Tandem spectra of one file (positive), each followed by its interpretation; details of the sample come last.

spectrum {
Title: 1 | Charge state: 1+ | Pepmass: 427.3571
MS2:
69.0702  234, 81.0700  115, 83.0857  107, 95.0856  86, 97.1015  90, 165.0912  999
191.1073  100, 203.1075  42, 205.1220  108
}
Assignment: C29H47O2+; most likely C29H46O2 as [M+H]+. No structure assigned. Likely class: Prenol lipids. Confidence 0.84. Retention 523 s.
Annotated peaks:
m/z 69.0702 C5H9+
m/z 81.0700 C6H9+
m/z 83.0857 C6H11+
m/z 95.0856 C7H11+
m/z 97.1015 C7H13+
m/z 165.0912 C10H13O2+
m/z 191.1073 C12H15O2+
m/z 203.1075 C13H15O2+
m/z 205.1220 C13H17O2+
Candidates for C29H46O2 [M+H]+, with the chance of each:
CC(C)=CCCC(C)=CCCC(C)CCCC1(C)CCc2c(C)c(O)c(C)c(C)c2O1 (0.49)
other (0.51)

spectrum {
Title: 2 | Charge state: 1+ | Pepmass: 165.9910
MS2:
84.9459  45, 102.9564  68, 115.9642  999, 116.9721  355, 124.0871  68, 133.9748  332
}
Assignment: Reads as inorganic or metal-containing ion. Confidence 0.80. Retention 495 s.

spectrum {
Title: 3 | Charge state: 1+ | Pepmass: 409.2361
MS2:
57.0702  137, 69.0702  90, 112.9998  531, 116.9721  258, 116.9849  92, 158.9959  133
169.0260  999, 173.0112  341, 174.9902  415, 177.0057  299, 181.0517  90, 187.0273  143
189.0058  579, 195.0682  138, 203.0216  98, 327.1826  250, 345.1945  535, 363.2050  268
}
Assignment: Small ions: 69.0702 C5H9+, 57.0702 C4H9+. No formula scored well. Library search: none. Retention 512 s.

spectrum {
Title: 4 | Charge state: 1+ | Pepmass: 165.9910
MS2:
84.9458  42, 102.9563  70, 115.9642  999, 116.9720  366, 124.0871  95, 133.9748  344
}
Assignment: Reads as inorganic or metal-containing ion. Confidence 0.80. Retention 526 s.

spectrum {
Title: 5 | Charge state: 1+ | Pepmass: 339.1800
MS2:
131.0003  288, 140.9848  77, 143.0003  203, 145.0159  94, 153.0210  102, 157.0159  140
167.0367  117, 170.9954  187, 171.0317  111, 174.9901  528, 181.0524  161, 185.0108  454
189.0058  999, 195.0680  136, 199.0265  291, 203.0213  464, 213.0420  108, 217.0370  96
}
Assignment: Reads as metal adduct ion. Confidence 0.66. Retention 500 s.

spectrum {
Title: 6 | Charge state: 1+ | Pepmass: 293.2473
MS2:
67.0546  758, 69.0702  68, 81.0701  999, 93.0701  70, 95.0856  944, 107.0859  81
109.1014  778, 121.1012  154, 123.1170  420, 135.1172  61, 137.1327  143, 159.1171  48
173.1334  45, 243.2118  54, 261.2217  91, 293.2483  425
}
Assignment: A weak lead: FA 18:3 methyl ester, C19H32O2, [M+H]+. Confidence 0.54. Retention 509 s.
Annotated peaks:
m/z 67.0546 C5H7+
m/z 69.0702 C5H9+
m/z 81.0701 C6H9+
m/z 93.0701 C7H9+
m/z 95.0856 C7H11+ (loss of C12H22O2)
m/z 107.0859 C8H11+ (loss of C11H22O2)
m/z 109.1014 C8H13+ (loss of C11H20O2)
m/z 121.1012 C9H13+ (loss of C10H20O2)
m/z 123.1170 C9H15+ (loss of C10H18O2)
m/z 135.1172 C10H15+ (loss of C9H18O2)
m/z 137.1327 C10H17+ (loss of C9H16O2)
m/z 159.1171 C12H15+ (loss of C7H18O2)
m/z 243.2118 C18H27+ (loss of CH6O2)
m/z 261.2217 C18H29O+ (loss of CH4O)
m/z 293.2483 precursor

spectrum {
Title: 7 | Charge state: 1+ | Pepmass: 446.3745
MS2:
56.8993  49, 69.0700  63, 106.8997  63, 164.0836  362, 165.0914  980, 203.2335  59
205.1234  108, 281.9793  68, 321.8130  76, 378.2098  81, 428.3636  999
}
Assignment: Mass differences fit H2O to 428.3636. Small ions: 165.0914 C10H13O2+, 69.0700 C5H9+. Ranked ion formulas (unconfirmed): C27H48N3O2+, score 0.41. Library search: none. Retention 524 s.

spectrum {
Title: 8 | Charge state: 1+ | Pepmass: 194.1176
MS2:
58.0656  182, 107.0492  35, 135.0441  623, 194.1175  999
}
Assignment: [M]+ of C11H16NO2; best candidate, uncertain: (4-carboxyphenyl)methyl-trimethylazanium, C[N+](C)(C)Cc1ccc(C(=O)O)cc1. Confidence 0.58. Retention 497 s.
Annotated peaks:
m/z 58.0656 C3H8N+ (loss of C8H8O2)
m/z 107.0492 C7H7O+ (loss of C4H9NO)
m/z 135.0441 C8H7O2+ (loss of C3H9N)
m/z 194.1175 precursor
Candidates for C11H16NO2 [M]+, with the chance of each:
(4-carboxyphenyl)methyl-trimethylazanium, C[N+](C)(C)Cc1ccc(C(=O)O)cc1 (0.58)
(3-carboxyphenyl)methyl-trimethylazanium, C[N+](C)(C)Cc1cccc(C(=O)O)c1 (0.06)
other (0.36)

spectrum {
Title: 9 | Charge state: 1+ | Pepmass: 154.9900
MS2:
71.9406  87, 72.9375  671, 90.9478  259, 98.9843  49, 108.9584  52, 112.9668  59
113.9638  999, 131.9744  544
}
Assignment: Reads as inorganic or metal-containing ion. Confidence 0.80. Retention 504 s.

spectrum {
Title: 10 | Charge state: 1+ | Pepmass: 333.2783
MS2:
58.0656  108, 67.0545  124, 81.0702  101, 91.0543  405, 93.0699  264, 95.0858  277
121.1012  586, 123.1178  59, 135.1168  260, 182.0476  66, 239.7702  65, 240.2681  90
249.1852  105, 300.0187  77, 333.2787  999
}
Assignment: A weak lead: FA 22:4, C22H36O2, [M+H]+. Confidence 0.51. Retention 497 s.
Annotated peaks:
m/z 67.0545 C5H7+
m/z 81.0702 C6H9+
m/z 91.0543 C7H7+
m/z 93.0699 C7H9+
m/z 95.0858 C7H11+
m/z 121.1012 C9H13+
m/z 123.1178 C9H15+
m/z 135.1168 C10H15+ (loss of C12H22O2)
m/z 249.1852 C16H25O2+ (loss of C6H12)
m/z 333.2787 precursor

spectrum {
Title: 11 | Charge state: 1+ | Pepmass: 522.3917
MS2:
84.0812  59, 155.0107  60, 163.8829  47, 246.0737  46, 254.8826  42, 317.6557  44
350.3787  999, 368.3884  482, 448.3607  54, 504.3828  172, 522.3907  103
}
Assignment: A weak lead: LPE O-22:1, C27H56NO6P, [M+H]+. Confidence 0.90. Retention 501 s.
Annotated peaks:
m/z 84.0812 C5H10N+
m/z 155.0107 C3H8O5P+
m/z 350.3787 C24H48N+ (loss of C3H9O6P)
m/z 368.3884 C24H50NO+ (loss of C3H7O5P)
m/z 504.3828 C27H55NO5P+ (loss of H2O)
m/z 522.3907 precursor

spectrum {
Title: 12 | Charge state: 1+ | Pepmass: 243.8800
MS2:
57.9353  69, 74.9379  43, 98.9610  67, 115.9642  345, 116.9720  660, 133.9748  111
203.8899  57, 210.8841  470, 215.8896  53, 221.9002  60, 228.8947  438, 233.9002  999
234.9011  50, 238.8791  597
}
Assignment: Reads as inorganic or metal-containing ion. Confidence 0.80. Retention 519 s.

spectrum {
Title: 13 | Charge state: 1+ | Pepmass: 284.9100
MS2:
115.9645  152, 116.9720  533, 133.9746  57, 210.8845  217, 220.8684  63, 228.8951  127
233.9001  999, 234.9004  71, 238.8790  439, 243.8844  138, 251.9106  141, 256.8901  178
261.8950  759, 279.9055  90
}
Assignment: Reads as inorganic or metal-containing ion. Confidence 0.80. Retention 512 s.

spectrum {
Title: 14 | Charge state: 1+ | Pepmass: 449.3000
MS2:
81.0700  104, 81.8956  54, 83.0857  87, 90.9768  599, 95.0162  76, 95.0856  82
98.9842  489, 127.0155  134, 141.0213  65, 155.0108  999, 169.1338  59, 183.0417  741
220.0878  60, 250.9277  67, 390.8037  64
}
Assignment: Small ions: 169.1338 C9H17N2O+, 95.0856 C7H11+, 83.0857 C6H11+, 81.0700 C6H9+. No formula scored well. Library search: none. Retention 495 s.

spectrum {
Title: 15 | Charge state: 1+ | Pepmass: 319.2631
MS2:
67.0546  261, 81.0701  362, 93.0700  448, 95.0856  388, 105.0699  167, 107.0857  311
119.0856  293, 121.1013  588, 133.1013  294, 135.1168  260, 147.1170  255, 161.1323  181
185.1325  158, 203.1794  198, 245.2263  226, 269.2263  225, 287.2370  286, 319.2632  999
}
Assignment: A weak lead: FA 20:3;O methyl ester, C21H36O3, [M+H-H2O]+. Confidence 0.74. Retention 522 s.
Annotated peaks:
m/z 67.0546 C5H7+
m/z 81.0701 C6H9+
m/z 93.0700 C7H9+
m/z 95.0856 C7H11+
m/z 105.0699 C8H9+
m/z 107.0857 C8H11+
m/z 119.0856 C9H11+
m/z 121.1013 C9H13+ (loss of C12H22O2)
m/z 133.1013 C10H13+ (loss of C11H22O2)
m/z 135.1168 C10H15+ (loss of C11H20O2)
m/z 147.1170 C11H15+ (loss of C10H20O2)
m/z 161.1323 C12H17+ (loss of C9H18O2)
m/z 203.1794 C15H23+ (loss of C6H12O2)
m/z 245.2263 C18H29+ (loss of C3H6O2)
m/z 269.2263 C20H29+ (loss of CH6O2)
m/z 287.2370 C20H31O+ (loss of CH4O)
m/z 319.2632 precursor

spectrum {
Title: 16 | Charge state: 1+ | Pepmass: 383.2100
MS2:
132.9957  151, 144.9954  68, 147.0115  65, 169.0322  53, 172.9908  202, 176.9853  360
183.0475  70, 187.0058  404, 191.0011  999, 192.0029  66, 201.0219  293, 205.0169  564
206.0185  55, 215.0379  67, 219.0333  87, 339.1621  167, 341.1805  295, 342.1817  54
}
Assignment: Ranked ion formulas (unconfirmed): C17H35O7S+, score 0.44. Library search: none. Retention 501 s.

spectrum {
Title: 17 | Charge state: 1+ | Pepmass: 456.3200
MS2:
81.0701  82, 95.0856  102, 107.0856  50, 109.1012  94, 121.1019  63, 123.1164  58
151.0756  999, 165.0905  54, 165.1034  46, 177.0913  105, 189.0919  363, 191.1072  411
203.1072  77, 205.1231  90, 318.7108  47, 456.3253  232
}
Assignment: Small ions: 151.0756 C9H11O2+, 123.1164 C9H15+, 109.1012 C8H13+, 107.0856 C8H11+, 95.0856 C7H11+, 81.0701 C6H9+. No formula scored well. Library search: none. Retention 511 s.

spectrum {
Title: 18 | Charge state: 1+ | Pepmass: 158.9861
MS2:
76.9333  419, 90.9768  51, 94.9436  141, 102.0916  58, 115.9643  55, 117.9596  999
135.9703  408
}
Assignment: Reads as inorganic or metal-containing ion. Confidence 0.80. Retention 519 s.

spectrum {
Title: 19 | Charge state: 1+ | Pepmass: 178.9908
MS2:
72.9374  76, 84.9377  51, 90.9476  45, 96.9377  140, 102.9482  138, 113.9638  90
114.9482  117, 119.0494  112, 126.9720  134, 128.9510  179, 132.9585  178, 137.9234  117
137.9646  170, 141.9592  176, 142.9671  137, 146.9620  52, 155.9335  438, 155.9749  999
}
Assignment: Reads as inorganic or metal-containing ion. Confidence 0.80. Retention 499 s.

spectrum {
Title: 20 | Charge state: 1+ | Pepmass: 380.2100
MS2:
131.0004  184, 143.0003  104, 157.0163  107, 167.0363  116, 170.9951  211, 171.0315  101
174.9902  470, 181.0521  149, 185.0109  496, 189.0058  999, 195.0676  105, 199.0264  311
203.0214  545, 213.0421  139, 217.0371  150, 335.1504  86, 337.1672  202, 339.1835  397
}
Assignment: Reads as metal adduct ion. Confidence 0.87. Retention 500 s.

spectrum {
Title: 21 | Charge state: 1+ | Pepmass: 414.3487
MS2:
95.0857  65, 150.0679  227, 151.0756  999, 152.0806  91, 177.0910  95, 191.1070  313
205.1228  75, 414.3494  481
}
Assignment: Small ions: 151.0756 C9H11O2+, 95.0857 C7H11+. Ranked ion formulas (unconfirmed): C24H49NO2P+, score 0.13. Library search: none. Retention 508 s.

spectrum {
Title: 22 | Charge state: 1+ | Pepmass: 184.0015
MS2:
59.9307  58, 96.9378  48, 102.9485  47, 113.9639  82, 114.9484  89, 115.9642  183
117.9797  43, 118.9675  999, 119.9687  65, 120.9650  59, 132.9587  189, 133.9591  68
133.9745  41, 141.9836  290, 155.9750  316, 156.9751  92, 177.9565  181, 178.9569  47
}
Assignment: Reads as inorganic or metal-containing ion. Confidence 0.80. Retention 511 s.

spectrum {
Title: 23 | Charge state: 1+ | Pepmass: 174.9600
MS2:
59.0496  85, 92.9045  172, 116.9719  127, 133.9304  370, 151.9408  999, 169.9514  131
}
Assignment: Reads as inorganic or metal-containing ion. Confidence 0.80. Retention 498 s.

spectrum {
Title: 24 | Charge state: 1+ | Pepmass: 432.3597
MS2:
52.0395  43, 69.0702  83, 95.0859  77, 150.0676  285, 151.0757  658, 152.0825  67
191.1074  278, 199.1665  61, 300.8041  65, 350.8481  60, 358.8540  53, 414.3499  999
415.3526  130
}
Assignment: Mass differences fit H2O to 414.3499. Small ions: 151.0757 C9H11O2+, 95.0859 C7H11+, 69.0702 C5H9+. Ranked ion formulas (unconfirmed): C24H51NO3P+, score 0.34. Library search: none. Retention 508 s.

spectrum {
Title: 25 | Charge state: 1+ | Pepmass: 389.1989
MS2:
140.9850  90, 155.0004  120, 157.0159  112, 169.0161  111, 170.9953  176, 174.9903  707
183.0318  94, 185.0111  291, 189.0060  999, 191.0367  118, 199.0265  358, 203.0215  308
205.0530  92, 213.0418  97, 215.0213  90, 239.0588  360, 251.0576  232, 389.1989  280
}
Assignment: Reads as metal adduct ion. Confidence 0.86. Retention 498 s.

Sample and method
Source: Mus musculus
Mass spectrometer: Q Exactive
Study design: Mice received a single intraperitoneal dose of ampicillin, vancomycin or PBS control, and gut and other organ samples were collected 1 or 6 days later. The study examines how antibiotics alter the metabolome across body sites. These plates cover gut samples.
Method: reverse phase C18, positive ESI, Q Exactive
Extract: methanol-water (1:1)
Material: caecum
Dataset: ABX 3D Mouse Plates 1-16
Tags: 3DMouse
